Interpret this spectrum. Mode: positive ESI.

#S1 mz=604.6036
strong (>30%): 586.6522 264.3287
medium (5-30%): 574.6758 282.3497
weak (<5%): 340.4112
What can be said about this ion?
The ion is C40H78NO2+. A better scan would help confirm this. Much of the strong signal is not assigned to this ion. Retention 1468 s.

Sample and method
Source: Homo sapiens
Acquired on: LTQ Velos ETD
Clinical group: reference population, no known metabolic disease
Material: blood plasma
Method: LC-MS/MS lipidomics positive mode
Dataset: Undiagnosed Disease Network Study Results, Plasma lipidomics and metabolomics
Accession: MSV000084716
